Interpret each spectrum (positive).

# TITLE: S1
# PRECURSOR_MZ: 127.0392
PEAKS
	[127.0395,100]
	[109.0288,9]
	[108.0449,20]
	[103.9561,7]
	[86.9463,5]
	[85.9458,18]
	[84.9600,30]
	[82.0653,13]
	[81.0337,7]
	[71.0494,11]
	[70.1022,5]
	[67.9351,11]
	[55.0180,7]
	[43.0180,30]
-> Composition C6H7O3+; not identified further. Eluted at 2.8 min. Energy setting: 30.

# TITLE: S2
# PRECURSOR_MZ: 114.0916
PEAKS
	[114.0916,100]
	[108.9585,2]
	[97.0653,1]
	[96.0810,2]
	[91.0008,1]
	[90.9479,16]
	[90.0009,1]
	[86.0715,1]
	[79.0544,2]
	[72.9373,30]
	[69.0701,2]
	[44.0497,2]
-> Tentative composition C6H12NO+. The spectrum may be mixed. Eluted at 2.8 min. Energy setting: 30.

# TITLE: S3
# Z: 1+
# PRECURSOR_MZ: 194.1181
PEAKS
	[194.1181,100] (C11H16NO2+ precursor)
	[188.9248,5]
	[176.9922,4]
	[150.9566,8]
	[149.9586,3]
	[142.9784,5]
	[135.0446,73] (C8H7O2+ (loss of C3H9N))
	[58.0653,30] (C3H8N+ (loss of C8H8O2))
-> C11H16NO2+; most likely C11H16NO2 as [M]+. No structure assigned. Eluted at 2.8 min. Energy setting: 30.
Ranked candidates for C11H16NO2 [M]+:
  (4-carboxyphenyl)methyl-trimethylazanium, C[N+](C)(C)Cc1ccc(C(=O)O)cc1 (48%)
  (3-carboxyphenyl)methyl-trimethylazanium, C[N+](C)(C)Cc1cccc(C(=O)O)c1 (3%)
  other (49%)

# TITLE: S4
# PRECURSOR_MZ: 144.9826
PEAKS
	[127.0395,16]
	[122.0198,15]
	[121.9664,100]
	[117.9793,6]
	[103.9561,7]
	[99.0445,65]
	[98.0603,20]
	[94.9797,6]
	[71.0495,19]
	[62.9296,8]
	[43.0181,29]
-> Reads as inorganic or metal-containing ion. A better scan would help confirm this. The spectrum may be mixed. Eluted at 2.8 min. Energy setting: 30.

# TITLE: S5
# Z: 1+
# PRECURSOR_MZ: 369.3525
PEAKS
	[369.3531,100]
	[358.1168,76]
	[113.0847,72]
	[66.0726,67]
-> Composition C27H45+; not identified further. A better scan would help confirm this. Some main peaks are unassigned, so the spectrum may be mixed. Eluted at 2.8 min. Energy setting: 30.

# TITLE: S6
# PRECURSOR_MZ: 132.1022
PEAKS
	[132.1025,5] (C6H14NO2+ precursor)
	[113.9642,6]
	[90.9480,4]
	[87.0999,3]
	[86.0967,100] (C5H12N+ (loss of CH2O2))
	[72.9373,5]
	[69.0703,3]
	[45.9757,3]
	[44.0497,3]
-> Tentatively Isoleucine, CCC(C)C(N)C(=O)O or a related isomer (C6H13NO2, [M+H]+). Class: Carboxylic acids and derivatives. The spectrum may be mixed. Eluted at 2.8 min. Energy setting: 30.
Ranked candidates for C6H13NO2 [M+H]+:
  Isoleucine, CCC(C)C(N)C(=O)O (61%)
  Leucine, CC(C)CC(N)C(=O)O (6%)
  other (33%)

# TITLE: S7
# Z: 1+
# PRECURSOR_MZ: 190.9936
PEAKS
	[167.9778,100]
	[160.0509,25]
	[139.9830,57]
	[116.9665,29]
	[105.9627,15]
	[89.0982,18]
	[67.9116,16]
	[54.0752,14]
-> Reads as inorganic or metal-containing ion. Eluted at 2.8 min. Energy setting: 30.

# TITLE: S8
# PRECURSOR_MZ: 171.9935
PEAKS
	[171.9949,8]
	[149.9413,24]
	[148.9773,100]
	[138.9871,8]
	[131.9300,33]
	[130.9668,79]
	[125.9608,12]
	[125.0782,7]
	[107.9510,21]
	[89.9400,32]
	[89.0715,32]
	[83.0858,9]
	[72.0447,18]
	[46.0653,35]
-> Reads as inorganic or metal-containing ion. Eluted at 2.8 min. Energy setting: 30.

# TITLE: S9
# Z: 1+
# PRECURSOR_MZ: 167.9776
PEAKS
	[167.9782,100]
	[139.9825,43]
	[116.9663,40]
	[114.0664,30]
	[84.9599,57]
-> Reads as inorganic or metal-containing ion. Eluted at 2.8 min. Energy setting: 30.

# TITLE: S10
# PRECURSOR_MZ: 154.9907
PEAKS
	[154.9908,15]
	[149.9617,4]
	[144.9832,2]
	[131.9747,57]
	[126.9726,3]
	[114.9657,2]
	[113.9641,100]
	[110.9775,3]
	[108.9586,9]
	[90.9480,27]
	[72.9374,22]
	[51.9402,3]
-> Reads as inorganic or metal-containing ion. Eluted at 2.8 min. Energy setting: 30.

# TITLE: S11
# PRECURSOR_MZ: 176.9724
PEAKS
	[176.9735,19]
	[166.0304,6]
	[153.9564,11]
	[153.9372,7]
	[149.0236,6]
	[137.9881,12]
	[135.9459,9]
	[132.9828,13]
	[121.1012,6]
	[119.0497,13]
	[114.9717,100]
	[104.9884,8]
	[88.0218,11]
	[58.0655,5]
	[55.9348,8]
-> Reads as inorganic or metal-containing ion. Eluted at 2.8 min. Energy setting: 30.

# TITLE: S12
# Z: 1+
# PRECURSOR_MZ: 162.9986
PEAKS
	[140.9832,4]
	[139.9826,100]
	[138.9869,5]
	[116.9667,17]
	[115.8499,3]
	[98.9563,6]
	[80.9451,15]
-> Reads as inorganic or metal-containing ion. Eluted at 2.8 min. Energy setting: 30.

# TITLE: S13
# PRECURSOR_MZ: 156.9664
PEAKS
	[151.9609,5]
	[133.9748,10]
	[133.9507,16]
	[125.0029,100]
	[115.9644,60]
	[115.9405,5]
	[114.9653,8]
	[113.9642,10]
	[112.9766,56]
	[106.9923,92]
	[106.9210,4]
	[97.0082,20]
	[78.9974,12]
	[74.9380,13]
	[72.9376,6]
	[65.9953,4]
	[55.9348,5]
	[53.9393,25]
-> Reads as inorganic or metal-containing ion. Eluted at 2.8 min. Energy setting: 30.

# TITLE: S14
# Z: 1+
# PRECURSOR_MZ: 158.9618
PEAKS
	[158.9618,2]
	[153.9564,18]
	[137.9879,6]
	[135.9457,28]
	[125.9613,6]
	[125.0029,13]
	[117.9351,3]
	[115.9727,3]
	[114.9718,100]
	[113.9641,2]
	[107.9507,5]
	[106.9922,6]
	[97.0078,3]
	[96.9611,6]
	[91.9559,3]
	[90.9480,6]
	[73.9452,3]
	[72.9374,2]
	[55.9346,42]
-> Reads as inorganic or metal-containing ion. Eluted at 2.8 min. Energy setting: 30.

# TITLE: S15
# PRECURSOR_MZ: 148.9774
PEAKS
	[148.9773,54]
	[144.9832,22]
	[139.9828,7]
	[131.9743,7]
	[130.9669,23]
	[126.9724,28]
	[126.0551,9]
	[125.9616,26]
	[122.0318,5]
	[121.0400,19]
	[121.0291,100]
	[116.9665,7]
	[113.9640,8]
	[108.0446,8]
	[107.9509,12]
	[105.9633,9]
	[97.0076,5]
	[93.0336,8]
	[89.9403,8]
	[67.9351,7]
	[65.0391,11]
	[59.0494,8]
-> Probably not a sample metabolite as such: iron adduct ion, FeC3H6N2Na+. A better scan would help confirm this. Eluted at 2.8 min. Energy setting: 30.

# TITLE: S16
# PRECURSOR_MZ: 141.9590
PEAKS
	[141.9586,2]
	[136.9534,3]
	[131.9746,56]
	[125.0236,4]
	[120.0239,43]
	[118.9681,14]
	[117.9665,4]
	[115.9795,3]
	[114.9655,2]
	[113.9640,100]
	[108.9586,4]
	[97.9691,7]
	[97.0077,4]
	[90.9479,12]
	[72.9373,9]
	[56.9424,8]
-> Reads as inorganic or metal-containing ion. Eluted at 2.8 min. Energy setting: 30.

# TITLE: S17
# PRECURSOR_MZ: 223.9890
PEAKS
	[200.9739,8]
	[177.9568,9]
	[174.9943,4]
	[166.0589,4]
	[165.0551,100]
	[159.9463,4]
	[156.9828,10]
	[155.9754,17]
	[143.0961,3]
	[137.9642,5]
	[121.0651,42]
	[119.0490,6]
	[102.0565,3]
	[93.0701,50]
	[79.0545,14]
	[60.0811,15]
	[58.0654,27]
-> No formula scored well. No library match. The spectrum may be mixed. Eluted at 2.8 min. Energy setting: 30.

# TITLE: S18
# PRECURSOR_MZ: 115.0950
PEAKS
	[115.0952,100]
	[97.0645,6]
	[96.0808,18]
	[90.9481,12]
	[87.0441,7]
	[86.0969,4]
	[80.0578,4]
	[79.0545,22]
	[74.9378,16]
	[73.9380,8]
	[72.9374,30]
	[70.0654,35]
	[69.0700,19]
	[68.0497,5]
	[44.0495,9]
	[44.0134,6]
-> Tentative composition C6H12NO+. The selected precursor is its M+1 isotope peak. The spectrum may be mixed. Eluted at 2.8 min. Energy setting: 30.

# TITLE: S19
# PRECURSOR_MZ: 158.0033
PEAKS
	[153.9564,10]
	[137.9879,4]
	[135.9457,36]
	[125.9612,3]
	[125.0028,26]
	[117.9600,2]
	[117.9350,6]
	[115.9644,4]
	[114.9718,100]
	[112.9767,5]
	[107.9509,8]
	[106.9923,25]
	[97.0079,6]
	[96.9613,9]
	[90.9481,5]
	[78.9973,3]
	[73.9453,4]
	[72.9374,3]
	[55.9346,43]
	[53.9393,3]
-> Reads as inorganic or metal-containing ion. Eluted at 2.8 min. Energy setting: 30.

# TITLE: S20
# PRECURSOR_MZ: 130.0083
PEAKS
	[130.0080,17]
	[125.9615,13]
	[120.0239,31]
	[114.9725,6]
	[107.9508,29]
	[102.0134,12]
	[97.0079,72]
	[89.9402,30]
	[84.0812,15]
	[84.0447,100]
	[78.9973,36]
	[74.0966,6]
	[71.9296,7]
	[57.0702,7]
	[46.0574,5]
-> Probably not a sample metabolite as such: aluminium adduct ion, AlC3H5NO3+. The spectrum may be mixed. Eluted at 2.8 min. Energy setting: 30.

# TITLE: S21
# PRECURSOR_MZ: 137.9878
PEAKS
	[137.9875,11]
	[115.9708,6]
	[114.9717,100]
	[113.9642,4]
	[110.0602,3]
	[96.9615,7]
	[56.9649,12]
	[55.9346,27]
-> Reads as inorganic or metal-containing ion. Eluted at 2.8 min. Energy setting: 30.

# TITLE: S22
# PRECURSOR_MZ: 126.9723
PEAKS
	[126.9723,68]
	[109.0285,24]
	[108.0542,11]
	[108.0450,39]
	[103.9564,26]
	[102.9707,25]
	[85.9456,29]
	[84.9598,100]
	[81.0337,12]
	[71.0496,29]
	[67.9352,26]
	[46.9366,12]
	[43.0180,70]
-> Reads as inorganic or metal-containing ion. The spectrum may be mixed. Eluted at 2.8 min. Energy setting: 30.

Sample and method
Source: Chryseobacterium timonianum
Acquired on: Thermo Orbitrap Exploris 120
Sample: treatment: psychrophilic isolate inoculated, 6.5 C for 10 days; method: positive ion mode; material: sterilized milk culture; strain: isolate C5; group: psychrophile; chromatography: Reversed phase; ACQUITY UPLC HSS T3 (150 x 2.1mm,1.8um)
Study: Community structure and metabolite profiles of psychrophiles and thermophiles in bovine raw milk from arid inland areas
